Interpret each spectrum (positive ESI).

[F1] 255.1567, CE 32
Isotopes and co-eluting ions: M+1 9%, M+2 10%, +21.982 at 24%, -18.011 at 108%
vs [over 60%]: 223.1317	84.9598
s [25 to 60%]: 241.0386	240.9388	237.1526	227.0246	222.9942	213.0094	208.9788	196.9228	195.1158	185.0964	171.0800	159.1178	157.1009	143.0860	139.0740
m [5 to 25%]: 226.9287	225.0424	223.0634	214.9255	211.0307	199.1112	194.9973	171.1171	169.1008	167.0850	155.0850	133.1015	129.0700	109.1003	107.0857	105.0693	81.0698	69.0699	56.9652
Neutral losses: CH4O to 223.1317. Small ions: 69.0699 C5H9+. Observed at 697 s.

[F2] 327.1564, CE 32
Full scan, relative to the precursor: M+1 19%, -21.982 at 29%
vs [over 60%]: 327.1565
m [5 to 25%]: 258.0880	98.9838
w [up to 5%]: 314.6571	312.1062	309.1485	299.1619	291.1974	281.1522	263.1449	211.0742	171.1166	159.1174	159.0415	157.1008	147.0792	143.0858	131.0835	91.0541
C18H24NaO4+; most likely C18H24O4 as [M+Na]+. No structure assigned. Observed at 697 s.

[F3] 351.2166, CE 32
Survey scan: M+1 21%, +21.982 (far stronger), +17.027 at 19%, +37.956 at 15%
vs [over 60%]: 333.2057 [C20H29O4+ (H2O lost)]	315.1949 [C20H27O3+ (2 H2O lost)]	297.1855 [C20H25O2+ (3 H2O lost)]
m [5 to 25%]: 322.9544	304.9420	279.1758	261.1679	231.1394	220.8845	218.8680	217.1226 [C14H17O2+]	213.1279	205.1235	203.1073 [C13H15O2+]	202.8740	201.1289	199.1107	187.1137	185.0976	175.1133	171.1162 [C13H15+]	169.1012 [C13H13+]	159.1166 [C12H15+]	159.0797 [C11H11O+]	157.1008 [C12H13+]	131.0859 [C10H11+]	117.0698 [C9H9+]	111.0808 [C7H11O+]	107.0855 [C8H11+]	95.0857 [C7H11+]	93.0699 [C7H9+]	83.0860 [C6H11+]	81.0701 [C6H9+]	79.0544 [C6H7+]	69.0701 [C5H9+]	67.0544 [C5H7+]
C20H31O5+; most likely C20H30O5 as [M+H]+. No structure assigned. Observed at 695 s.
Candidates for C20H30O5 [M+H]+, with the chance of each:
- 19-hydroxy-PGB2, CC(O)CCCC(O)C=CC1=C(CC=CCCCC(=O)O)C(=O)CC1, p=0.12
- none of these, p=0.88

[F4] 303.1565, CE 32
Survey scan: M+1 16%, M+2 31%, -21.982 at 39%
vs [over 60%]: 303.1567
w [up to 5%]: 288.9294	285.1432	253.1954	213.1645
Ion formula probably C16H24NaO4+. This scan alone may not settle the call. Observed at 698 s.

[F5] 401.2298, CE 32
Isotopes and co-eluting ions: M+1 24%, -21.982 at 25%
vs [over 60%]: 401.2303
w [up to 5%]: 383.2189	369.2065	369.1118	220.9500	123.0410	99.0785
Ion formula probably C22H34NaO5+. Observed at 698 s.

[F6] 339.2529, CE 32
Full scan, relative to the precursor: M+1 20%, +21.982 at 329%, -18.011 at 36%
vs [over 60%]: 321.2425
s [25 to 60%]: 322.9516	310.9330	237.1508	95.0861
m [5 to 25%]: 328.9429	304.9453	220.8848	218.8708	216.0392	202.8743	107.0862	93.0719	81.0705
Ion formula probably C20H35O4+. This ion alone may not settle the call. Observed at 695 s.

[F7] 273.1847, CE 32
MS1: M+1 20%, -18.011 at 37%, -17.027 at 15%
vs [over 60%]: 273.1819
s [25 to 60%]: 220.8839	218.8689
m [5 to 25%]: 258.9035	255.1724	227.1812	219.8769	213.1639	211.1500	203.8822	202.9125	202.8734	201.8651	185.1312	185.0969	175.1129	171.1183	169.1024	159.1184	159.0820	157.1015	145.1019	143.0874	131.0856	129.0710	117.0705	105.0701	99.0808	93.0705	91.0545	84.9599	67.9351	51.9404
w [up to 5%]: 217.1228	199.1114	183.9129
Neutral losses: C4H8 to 217.1228, C2H4O2 to 213.1639. Small ions: 157.1015 C12H13+, 131.0856 C10H11+, 117.0705 C9H9+, 105.0701 C8H9+, 99.0808 C6H11O+, 93.0705 C7H9+, 91.0545 C7H7+. Commonly read as 91.0545 (benzyl or tropylium), though other structures fit. Observed at 699 s.

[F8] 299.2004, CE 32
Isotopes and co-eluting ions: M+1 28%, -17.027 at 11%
vs [over 60%]: 299.1999 [C20H27O2+ (precursor)]
m [5 to 25%]: 285.0299	281.1864	253.1932	215.1426 [C15H19O+ (C5H8O lost)]	201.1274 [C14H17O+ (C6H10O lost)]	183.1176 [C14H15+]	171.1170 [C13H15+]	169.1019 [C13H13+]	159.0813 [C11H11O+]	157.1012 [C12H13+]	143.0856 [C11H11+]	129.0696 [C10H9+]
w [up to 5%]: 283.0410	281.0520	271.2050 [C19H27O+ (CO lost)]	263.1743	239.1803 [C18H23+ (C2H4O2 lost)]	203.1426 [C14H19O+ (C6H8O lost)]	199.1111 [C14H15O+]	197.1328 [C15H17+]	187.1099	185.1323 [C14H17+]	185.0971 [C13H13O+]	159.1179 [C12H15+]	155.0854 [C12H11+]	147.0815	145.1014 [C11H13+]	145.0654 [C10H9O+]	133.0650 [C9H9O+]	131.0859 [C10H11+]	119.0855 [C9H11+]	117.0704 [C9H9+]	93.0705 [C7H9+]	91.0543 [C7H7+]	81.0700 [C6H9+]
The ion is C20H27O2+. Observed at 695 s.
Candidates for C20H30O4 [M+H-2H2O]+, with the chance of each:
- Prostaglandin J2, CCCCCC(O)C=CC1C(=O)C=CC1CC=CCCCC(=O)O, p=0.12
- none of these, p=0.88

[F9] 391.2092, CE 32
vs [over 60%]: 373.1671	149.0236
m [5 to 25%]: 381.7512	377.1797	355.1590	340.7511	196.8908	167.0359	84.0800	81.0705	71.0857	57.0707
Small ions: 81.0705 C6H9+, 71.0857 C5H11+. The spectrum may be mixed. Observed at 698 s.

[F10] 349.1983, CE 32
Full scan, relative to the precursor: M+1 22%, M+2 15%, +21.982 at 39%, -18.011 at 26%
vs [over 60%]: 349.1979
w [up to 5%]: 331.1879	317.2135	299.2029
Ion formula probably C18H30NaO5+. This scan alone may not settle the call. Observed at 697 s.

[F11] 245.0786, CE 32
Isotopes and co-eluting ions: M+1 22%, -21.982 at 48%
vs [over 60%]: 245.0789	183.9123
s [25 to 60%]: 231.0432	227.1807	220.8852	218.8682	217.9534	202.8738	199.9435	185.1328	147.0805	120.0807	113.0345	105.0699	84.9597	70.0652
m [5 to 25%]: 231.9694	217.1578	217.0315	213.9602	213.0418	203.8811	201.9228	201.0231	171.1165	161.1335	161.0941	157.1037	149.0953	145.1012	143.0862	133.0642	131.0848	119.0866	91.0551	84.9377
Small ions: 145.1012 C11H13+, 143.0862 C11H11+, 113.0345 C4H5N2O2+, 105.0699 C8H9+, 70.0652 C4H8N+. Commonly read as 70.0652 (proline immonium), though other structures fit. Observed at 695 s.

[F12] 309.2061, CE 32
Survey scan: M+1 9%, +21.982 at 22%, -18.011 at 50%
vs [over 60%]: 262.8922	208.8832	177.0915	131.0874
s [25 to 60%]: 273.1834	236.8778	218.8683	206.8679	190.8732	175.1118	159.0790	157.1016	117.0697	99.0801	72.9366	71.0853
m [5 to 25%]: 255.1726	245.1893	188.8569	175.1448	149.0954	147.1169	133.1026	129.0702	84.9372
Neutral losses: CH2O2 + H2O to 245.1893. Small ions: 147.1169 C11H15+, 117.0697 C9H9+, 99.0801 C6H11O+, 71.0853 C5H11+. Observed at 699 s.

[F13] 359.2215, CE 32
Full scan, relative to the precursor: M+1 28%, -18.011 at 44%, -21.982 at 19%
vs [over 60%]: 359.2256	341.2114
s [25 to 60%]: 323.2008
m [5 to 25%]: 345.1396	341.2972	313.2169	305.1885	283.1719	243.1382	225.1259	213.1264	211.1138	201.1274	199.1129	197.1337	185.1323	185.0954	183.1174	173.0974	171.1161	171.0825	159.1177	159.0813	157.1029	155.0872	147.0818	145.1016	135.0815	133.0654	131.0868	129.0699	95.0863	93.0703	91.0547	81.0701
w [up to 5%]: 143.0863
Neutral losses: H2O to 341.2114, 2 H2O to 323.2008, CH2O2 to 313.2169. Small ions: 145.1016 C11H13+, 129.0699 C10H9+, 93.0703 C7H9+, 91.0547 C7H7+, 81.0701 C6H9+. Observed at 696 s.

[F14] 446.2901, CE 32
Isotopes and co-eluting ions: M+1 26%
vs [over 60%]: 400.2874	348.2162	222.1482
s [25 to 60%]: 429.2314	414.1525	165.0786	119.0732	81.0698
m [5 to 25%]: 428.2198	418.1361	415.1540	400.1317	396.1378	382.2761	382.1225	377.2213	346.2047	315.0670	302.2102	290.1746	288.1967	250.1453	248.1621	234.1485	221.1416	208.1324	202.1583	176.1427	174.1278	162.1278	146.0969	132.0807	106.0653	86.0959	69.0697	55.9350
Small ions: 174.1278 C12H16N+, 162.1278 C11H16N+, 146.0969 C10H12N+, 132.0807 C9H10N+, 106.0653 C7H8N+, 86.0959 C5H12N+, 81.0698 C6H9+, 69.0697 C5H9+. Observed at 695 s.

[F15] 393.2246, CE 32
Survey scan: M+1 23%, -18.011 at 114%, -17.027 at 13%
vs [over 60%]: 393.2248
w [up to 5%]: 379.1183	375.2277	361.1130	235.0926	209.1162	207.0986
The ion is C20H34NaO6+. This scan alone may not settle the call. Observed at 695 s.

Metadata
Species: Homo sapiens
Mass spectrometer: Thermo Q Exactive HF-X Orbitrap
Sample metadata: birth outcome: Live birth; clinical group: normal semen quality; material: seminal plasma; chromatography: Reversed phase; Acquity UPLC HSS T3 C18 (100 x 2.1mm, 1.8um); seminal quality: NSQ
Project: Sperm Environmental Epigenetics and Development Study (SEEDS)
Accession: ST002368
